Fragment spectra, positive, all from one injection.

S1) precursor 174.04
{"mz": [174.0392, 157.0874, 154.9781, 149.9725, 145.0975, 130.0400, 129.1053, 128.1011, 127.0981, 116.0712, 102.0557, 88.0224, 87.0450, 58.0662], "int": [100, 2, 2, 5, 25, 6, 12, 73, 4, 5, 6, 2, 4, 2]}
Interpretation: Low-mass fragments fit 130.0400 C7H4N3+, 102.0557 C4H8NO2+, 87.0450 C4H7O2+. Formula: undetermined. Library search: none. Retention 7.6 min.

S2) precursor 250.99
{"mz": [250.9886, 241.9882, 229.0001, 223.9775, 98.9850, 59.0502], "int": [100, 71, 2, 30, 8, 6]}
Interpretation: Reads as inorganic or metal-containing ion. Retention 7.6 min.

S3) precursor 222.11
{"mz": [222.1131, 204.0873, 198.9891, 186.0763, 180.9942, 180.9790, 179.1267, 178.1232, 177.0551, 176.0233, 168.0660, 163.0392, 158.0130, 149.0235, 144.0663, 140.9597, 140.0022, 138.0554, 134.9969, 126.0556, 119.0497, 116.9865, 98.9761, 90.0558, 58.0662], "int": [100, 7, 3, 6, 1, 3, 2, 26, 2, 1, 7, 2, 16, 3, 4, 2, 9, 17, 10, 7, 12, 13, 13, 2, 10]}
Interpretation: Low-mass fragments fit 144.0663 C6H10NO3+, 126.0556 C6H8NO2+, 90.0558 C3H8NO2+. Formula: undetermined. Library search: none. Retention 7.5 min.

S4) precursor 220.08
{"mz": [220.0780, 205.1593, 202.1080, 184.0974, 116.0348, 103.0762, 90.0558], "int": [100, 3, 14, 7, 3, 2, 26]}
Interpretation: Low-mass fragments fit 90.0558 C3H8NO2+. Formula: undetermined. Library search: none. Retention 7.5 min.

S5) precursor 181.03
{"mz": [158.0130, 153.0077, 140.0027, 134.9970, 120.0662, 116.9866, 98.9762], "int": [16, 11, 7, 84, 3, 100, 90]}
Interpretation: Reads as calcium adduct ion (CaC9H10Na+). Retention 7.4 min.

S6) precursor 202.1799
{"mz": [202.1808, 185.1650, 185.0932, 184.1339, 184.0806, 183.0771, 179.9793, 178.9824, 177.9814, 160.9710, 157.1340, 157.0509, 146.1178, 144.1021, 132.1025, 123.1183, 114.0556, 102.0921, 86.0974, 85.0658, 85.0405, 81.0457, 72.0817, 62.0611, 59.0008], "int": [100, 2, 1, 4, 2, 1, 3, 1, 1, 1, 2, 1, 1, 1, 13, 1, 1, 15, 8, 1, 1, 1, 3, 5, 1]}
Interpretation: Low-mass fragments fit 132.1025 C6H14NO2+, 102.0921 C5H12NO+, 86.0974 C5H12N+, 85.0658 C5H9O+, 72.0817 C4H10N+. Commonly read as 86.0974 (leucine or isoleucine immonium), though other structures fit. Formula: undetermined. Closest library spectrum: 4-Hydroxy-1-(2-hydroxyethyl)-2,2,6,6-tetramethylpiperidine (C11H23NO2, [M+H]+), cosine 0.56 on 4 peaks; too weak to name it. Retention 7.4 min.

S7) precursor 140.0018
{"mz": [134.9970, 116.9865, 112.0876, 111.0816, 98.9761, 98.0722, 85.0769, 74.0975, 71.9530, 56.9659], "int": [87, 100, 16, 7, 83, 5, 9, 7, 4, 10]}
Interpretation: Reads as inorganic or metal-containing ion. Retention 7.6 min.

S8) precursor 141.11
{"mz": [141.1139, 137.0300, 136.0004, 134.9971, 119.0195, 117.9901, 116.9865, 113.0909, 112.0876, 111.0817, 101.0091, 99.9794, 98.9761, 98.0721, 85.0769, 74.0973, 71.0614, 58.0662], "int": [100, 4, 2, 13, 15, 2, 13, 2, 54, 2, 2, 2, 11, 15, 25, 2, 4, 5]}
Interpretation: Formula: undetermined. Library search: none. Retention 7.6 min.

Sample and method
Organism or sample type: Avena barbata
Acquired on: Q Exactive
Preparation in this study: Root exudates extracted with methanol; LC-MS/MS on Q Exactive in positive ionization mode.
Sample: setting: hydroponic culture; material: root exudate; time: 3 weeks; method: positive mode, MS/MS, Q Exactive; extract: methanol
Dataset: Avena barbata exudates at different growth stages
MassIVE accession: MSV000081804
